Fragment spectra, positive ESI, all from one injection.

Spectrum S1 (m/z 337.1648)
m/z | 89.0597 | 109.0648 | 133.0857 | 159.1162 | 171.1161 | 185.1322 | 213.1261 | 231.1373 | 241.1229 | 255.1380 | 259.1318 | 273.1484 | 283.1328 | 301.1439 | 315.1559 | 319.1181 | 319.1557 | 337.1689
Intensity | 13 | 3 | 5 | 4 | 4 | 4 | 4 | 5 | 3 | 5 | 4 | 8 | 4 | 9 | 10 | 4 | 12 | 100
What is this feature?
Precursor loses 2 H2O to 301.1439, 3 H2O to 283.1328, CH2O2 + H2O to 273.1484. Fragments with one fitting formula: 133.0857 C6H13O3+, 109.0648 C7H9O+, 89.0597 C4H9O2+. Elutes at 283 s.

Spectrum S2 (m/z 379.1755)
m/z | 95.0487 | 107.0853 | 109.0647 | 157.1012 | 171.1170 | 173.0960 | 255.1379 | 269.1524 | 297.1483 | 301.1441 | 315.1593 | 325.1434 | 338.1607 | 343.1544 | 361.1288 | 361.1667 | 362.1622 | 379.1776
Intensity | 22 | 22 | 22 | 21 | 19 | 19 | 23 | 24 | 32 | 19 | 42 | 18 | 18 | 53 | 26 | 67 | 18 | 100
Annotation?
Precursor loses 2 H2O to 343.1544, 3 H2O to 325.1434, CH2O2 + H2O to 315.1593. Fragments with one fitting formula: 171.1170 C13H15+, 157.1012 C12H13+, 109.0647 C7H9O+, 107.0853 C8H11+, 95.0487 C6H7O+. Elutes at 283 s.

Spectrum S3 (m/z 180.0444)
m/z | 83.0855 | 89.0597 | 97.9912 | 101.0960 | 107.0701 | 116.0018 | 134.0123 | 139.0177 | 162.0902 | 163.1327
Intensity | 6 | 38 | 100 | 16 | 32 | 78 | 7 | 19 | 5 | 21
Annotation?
Probably not a sample metabolite as such: calcium adduct ion, CaC6H10N3O+. Elutes at 289 s.

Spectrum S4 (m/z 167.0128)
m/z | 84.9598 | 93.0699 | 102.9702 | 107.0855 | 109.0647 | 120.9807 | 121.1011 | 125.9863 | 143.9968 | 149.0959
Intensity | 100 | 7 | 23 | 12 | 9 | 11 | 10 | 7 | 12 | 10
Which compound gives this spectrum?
Probably not a sample metabolite as such: calcium adduct ion, CaC5H7N2O2+. Elutes at 291 s.

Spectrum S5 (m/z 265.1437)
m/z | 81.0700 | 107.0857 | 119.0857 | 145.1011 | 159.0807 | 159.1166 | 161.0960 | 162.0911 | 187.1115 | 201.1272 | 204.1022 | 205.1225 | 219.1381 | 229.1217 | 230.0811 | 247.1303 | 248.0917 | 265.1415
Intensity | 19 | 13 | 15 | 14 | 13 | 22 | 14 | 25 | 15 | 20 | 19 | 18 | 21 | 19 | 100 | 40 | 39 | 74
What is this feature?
Precursor loses 2 H2O to 229.1217, CH2O2 to 219.1381, C2H4O2 to 205.1225, CH2O2 + H2O to 201.1272. Fragments with one fitting formula: 159.1166 C12H15+, 145.1011 C11H13+, 119.0857 C9H11+, 107.0857 C8H11+, 81.0700 C6H9+. Elutes at 294 s.

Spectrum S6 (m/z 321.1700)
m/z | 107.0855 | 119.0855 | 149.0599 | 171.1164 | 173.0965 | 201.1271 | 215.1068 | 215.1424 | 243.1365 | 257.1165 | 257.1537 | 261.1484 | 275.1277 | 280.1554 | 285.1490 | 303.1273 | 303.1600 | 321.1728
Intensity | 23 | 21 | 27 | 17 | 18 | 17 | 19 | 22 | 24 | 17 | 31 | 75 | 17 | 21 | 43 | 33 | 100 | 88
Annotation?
Precursor loses H2O to 303.1600, 2 H2O to 285.1490, C2H4O2 to 261.1484, CH2O2 + H2O to 257.1537. Fragments with one fitting formula: 171.1164 C13H15+, 119.0855 C9H11+, 107.0855 C8H11+. Elutes at 296 s.

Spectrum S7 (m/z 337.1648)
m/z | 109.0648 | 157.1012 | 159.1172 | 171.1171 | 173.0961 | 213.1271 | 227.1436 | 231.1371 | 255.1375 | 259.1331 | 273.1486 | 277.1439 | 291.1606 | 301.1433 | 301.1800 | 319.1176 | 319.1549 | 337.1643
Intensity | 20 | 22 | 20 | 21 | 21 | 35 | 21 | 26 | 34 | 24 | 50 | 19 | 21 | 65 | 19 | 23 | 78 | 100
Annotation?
C18H25O6+; most likely C18H24O6 as [M+H]+. No structure assigned. Elutes at 297 s.
Peaks: 109.0648 C7H9O+; 157.1012 C12H13+; 159.1172 C12H15+; 171.1171 C13H15+; 173.0961 C12H13O+; 213.1271 C15H17O+; 227.1436 C16H19O+; 231.1371 C15H19O2+; 255.1375 C17H19O2+ (loss of CH6O4); 259.1331 C16H19O3+ (loss of C2H6O3); 273.1486 C17H21O3+ (loss of CH2O2 + H2O); 277.1439 C16H21O4+ (loss of C2H4O2); 301.1433 C18H21O4+ (loss of 2 H2O); 337.1643 precursor

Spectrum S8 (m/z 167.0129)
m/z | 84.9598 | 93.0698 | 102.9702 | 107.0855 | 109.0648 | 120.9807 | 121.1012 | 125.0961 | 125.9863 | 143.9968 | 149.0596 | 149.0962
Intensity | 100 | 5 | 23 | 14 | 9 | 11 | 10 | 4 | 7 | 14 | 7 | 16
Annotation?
Likely inorganic or metal-containing ion. A better scan would help confirm this. Elutes at 297 s.

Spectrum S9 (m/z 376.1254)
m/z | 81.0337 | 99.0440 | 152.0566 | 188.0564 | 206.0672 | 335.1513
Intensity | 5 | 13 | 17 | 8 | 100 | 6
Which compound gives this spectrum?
Fragments with one fitting formula: 99.0440 C5H7O2+. Elutes at 298 s.

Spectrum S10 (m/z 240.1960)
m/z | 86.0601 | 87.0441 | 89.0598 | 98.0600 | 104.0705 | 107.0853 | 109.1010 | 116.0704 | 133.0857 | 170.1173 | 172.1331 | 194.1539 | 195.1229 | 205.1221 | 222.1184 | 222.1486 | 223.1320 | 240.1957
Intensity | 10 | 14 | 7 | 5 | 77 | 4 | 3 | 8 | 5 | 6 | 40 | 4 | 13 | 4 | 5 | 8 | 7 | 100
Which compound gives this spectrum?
C14H26NO2+; most likely C14H25NO2 as [M+H]+. No structure assigned. Elutes at 301 s.
Peaks: 86.0601 C4H8NO+; 87.0441 C4H7O2+; 98.0600 C5H8NO+; 104.0705 C4H10NO2+; 107.0853 C8H11+; 109.1010 C8H13+; 116.0704 C5H10NO2+; 170.1173 C9H16NO2+ (loss of C5H10); 172.1331 C9H18NO2+ (loss of C5H8); 194.1539 C12H20NO+ (loss of C2H6O); 240.1957 precursor
Candidates for C14H25NO2 [M+H]+, with the chance of each: CC(C)=CCN(CC=C(C)C)CCCC(=O)O (in silico) 11%; none of these 89%

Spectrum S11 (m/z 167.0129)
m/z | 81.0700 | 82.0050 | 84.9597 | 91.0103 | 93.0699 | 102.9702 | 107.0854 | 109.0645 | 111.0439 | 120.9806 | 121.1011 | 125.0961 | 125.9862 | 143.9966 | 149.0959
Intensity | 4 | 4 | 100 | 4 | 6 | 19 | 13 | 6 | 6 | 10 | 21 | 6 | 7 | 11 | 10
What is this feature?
Likely inorganic or metal-containing ion. A better scan would help confirm this. Elutes at 304 s.

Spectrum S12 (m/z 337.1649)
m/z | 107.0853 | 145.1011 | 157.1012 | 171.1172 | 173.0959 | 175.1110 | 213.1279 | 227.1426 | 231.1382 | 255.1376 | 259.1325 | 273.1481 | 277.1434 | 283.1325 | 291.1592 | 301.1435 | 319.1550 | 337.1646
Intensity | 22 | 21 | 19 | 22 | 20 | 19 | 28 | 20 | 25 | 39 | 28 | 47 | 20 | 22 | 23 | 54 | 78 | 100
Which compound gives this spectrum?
C18H25O6+; most likely C18H24O6 as [M+H]+. No structure assigned. Elutes at 304 s.
Peaks: 107.0853 C8H11+; 145.1011 C11H13+; 157.1012 C12H13+; 171.1172 C13H15+; 173.0959 C12H13O+; 175.1110 C12H15O+; 213.1279 C15H17O+; 227.1426 C16H19O+; 231.1382 C15H19O2+; 255.1376 C17H19O2+ (loss of CH6O4); 259.1325 C16H19O3+ (loss of C2H6O3); 273.1481 C17H21O3+ (loss of CH2O2 + H2O); 277.1434 C16H21O4+ (loss of C2H4O2); 283.1325 C18H19O3+ (loss of 3 H2O); 291.1592 C17H23O4+ (loss of CH2O2); 301.1435 C18H21O4+ (loss of 2 H2O); 337.1646 precursor

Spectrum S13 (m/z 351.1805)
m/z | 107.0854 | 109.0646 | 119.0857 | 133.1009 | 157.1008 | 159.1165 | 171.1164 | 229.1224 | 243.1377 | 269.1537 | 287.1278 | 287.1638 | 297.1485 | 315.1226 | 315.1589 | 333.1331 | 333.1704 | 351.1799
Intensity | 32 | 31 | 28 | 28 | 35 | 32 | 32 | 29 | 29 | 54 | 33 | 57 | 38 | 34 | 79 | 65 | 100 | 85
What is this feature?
C19H27O6+; most likely C19H26O6 as [M+H]+. No structure assigned. Elutes at 308 s.
Peaks: 107.0854 C8H11+; 109.0646 C7H9O+; 119.0857 C9H11+; 133.1009 C10H13+; 157.1008 C12H13+; 159.1165 C12H15+; 171.1164 C13H15+; 229.1224 C15H17O2+; 243.1377 C16H19O2+; 269.1537 C18H21O2+ (loss of CH6O4); 287.1278 C17H19O4+ (loss of C2H8O2); 287.1638 C18H23O3+ (loss of CH2O2 + H2O); 297.1485 C19H21O3+ (loss of 3 H2O); 315.1589 C19H23O4+ (loss of 2 H2O); 351.1799 precursor

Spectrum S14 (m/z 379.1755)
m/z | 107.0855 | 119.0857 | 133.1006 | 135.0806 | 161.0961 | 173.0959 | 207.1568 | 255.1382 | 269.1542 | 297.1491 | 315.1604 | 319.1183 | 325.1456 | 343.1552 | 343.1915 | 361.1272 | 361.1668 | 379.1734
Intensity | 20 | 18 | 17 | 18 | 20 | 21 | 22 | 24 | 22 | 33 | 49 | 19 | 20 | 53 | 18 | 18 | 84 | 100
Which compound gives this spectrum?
C20H27O7+; most likely C20H26O7 as [M+H]+. No structure assigned. Elutes at 309 s.
Peaks: 107.0855 C8H11+; 119.0857 C9H11+; 133.1006 C10H13+; 135.0806 C9H11O+; 161.0961 C11H13O+; 173.0959 C12H13O+; 255.1382 C17H19O2+; 269.1542 C18H21O2+; 297.1491 C19H21O3+ (loss of CH6O4); 319.1183 C17H19O6+ (loss of C3H8O); 379.1734 precursor

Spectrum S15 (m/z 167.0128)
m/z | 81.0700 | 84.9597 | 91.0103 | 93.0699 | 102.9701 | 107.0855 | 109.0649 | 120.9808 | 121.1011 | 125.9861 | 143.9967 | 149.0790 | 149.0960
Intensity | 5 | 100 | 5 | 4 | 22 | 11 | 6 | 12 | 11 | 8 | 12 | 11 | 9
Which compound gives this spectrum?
Likely inorganic or metal-containing ion. Elutes at 310 s.

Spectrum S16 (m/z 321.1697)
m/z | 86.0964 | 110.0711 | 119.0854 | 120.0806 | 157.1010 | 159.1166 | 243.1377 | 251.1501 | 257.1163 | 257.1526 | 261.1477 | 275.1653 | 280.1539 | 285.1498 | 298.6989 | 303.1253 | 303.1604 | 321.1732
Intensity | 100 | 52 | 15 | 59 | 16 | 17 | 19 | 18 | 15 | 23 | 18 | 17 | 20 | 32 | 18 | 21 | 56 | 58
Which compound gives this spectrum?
Precursor loses CH2O2 to 275.1653, C2H4O2 to 261.1477, CH2O2 + H2O to 257.1526, C6H10O5 to 159.1166. Fragments with one fitting formula: 159.1166 C12H15+, 157.1010 C12H13+, 120.0806 C8H10N+, 119.0854 C9H11+, 110.0711 C5H8N3+, 86.0964 C5H12N+. Elutes at 311 s.

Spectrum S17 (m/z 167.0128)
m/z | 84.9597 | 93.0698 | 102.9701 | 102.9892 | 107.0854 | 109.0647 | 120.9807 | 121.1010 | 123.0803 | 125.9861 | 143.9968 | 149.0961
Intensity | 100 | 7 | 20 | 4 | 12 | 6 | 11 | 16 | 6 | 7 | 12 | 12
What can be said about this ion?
Likely inorganic or metal-containing ion. A better scan would help confirm this. Elutes at 316 s.

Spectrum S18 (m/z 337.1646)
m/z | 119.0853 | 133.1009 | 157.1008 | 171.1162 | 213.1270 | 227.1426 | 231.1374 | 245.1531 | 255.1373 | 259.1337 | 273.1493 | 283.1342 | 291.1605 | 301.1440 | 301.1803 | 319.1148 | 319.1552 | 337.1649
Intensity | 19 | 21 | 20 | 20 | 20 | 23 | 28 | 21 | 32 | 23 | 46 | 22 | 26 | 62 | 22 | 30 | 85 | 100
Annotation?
C18H25O6+; most likely C18H24O6 as [M+H]+. No structure assigned. Elutes at 316 s.
Peaks: 119.0853 C9H11+; 133.1009 C10H13+; 157.1008 C12H13+; 171.1162 C13H15+; 213.1270 C15H17O+; 227.1426 C16H19O+; 231.1374 C15H19O2+; 245.1531 C16H21O2+ (loss of C2H4O4); 255.1373 C17H19O2+ (loss of CH6O4); 273.1493 C17H21O3+ (loss of CH2O2 + H2O); 301.1440 C18H21O4+ (loss of 2 H2O); 337.1649 precursor

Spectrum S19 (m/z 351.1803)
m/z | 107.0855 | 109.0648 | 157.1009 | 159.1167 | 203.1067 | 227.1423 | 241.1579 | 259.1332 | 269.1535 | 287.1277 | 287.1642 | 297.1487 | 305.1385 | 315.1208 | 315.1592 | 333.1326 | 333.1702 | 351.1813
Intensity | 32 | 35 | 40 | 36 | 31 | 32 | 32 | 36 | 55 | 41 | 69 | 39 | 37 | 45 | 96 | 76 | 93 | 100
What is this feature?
C19H27O6+; most likely C19H26O6 as [M+H]+. No structure assigned. Elutes at 317 s.
Peaks: 107.0855 C8H11+; 109.0648 C7H9O+; 157.1009 C12H13+; 159.1167 C12H15+; 203.1067 C13H15O2+; 227.1423 C16H19O+; 241.1579 C17H21O+; 259.1332 C16H19O3+ (loss of C3H8O3); 269.1535 C18H21O2+ (loss of CH6O4); 287.1277 C17H19O4+ (loss of C2H8O2); 287.1642 C18H23O3+ (loss of CH2O2 + H2O); 297.1487 C19H21O3+ (loss of 3 H2O); 305.1385 C17H21O5+ (loss of C2H6O); 315.1592 C19H23O4+ (loss of 2 H2O); 333.1702 C19H25O5+ (loss of H2O); 351.1813 precursor

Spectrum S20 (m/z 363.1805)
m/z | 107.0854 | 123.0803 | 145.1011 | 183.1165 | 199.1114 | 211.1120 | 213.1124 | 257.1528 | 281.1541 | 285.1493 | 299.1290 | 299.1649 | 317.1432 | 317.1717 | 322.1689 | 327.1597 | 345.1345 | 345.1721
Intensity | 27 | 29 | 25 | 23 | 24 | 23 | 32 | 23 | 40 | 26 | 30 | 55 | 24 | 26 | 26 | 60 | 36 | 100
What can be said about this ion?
Precursor loses 2 H2O to 327.1597, CH2O2 + H2O to 299.1649, C6H12O6 to 183.1165. Fragments with one fitting formula: 145.1011 C11H13+, 123.0803 C8H11O+, 107.0854 C8H11+. Elutes at 320 s.

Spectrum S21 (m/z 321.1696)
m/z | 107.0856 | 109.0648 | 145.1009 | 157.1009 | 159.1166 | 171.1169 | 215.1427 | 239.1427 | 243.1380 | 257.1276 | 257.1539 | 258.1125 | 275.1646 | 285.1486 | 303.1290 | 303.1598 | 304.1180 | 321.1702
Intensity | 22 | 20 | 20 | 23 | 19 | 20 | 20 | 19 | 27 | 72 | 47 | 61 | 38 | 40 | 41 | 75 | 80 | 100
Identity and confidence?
Probably not a sample metabolite as such: calcium adduct ion, CaC12H29N2O5+. Elutes at 324 s.

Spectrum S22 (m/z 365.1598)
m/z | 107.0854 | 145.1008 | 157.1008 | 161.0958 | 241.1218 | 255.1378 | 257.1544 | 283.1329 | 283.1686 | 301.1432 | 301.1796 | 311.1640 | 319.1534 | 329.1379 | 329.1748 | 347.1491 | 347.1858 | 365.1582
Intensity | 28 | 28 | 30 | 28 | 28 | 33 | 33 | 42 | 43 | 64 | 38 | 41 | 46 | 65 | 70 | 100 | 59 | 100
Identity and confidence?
C19H25O7+; most likely C19H24O7 as [M+H]+. No structure assigned. Elutes at 326 s.
Peaks: 107.0854 C8H11+; 145.1008 C11H13+; 157.1008 C12H13+; 161.0958 C11H13O+; 241.1218 C16H17O2+; 255.1378 C17H19O2+; 283.1329 C18H19O3+ (loss of CH6O4); 301.1432 C18H21O4+ (loss of CH2O2 + H2O); 319.1534 C18H23O5+ (loss of CH2O2); 329.1379 C19H21O5+ (loss of 2 H2O); 347.1491 C19H23O6+ (loss of H2O); 365.1582 precursor

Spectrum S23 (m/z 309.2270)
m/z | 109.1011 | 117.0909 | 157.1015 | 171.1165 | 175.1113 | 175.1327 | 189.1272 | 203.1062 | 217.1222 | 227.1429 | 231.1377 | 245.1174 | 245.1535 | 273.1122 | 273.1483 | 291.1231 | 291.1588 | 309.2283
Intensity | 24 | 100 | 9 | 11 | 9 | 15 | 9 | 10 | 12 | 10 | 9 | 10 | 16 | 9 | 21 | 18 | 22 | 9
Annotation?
Tentative composition C15H33O6+. Elutes at 328 s.
Peaks: 109.1011 C8H13+; 117.0909 C6H13O2+; 157.1015 C12H13+; 175.1327 C9H19O3+; 309.2283 precursor
Candidates for C15H32O6 [M+H]+, with the chance of each: PPG (5), CC(O)COC(C)COC(C)COC(C)COC(C)CO 10%; none of these 90%

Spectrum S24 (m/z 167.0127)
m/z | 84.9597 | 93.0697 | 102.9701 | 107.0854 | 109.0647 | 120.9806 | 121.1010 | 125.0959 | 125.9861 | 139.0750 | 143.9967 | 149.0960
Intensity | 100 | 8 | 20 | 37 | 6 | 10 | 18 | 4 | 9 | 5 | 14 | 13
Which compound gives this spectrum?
Likely inorganic or metal-containing ion. A better scan would help confirm this. Elutes at 328 s.

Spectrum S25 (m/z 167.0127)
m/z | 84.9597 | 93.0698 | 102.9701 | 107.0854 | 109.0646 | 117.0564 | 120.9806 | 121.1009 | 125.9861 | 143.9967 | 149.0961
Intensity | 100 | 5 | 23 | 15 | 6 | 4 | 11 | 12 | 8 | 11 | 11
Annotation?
Probably not a sample metabolite as such: calcium adduct ion, CaC5H7N2O2+. Elutes at 334 s.

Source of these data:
Source given for the study: environmental samples
Mass spectrometer: Q Exactive
Preparation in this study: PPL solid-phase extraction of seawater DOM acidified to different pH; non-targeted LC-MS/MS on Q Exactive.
Study design: Ocean dissolved organic matter (DOM) from a coastal pier was extracted on PPL sorbent at different sample pH values to optimize extraction. Duplicate extractions at pH 3 to 6 are compared, with blanks included.
Setting: coastal pier, seawater
Material: seawater dissolved organic matter
Extract: PPL solid-phase extraction at pH 4
Treatment: sample pH 4 before extraction
Dataset: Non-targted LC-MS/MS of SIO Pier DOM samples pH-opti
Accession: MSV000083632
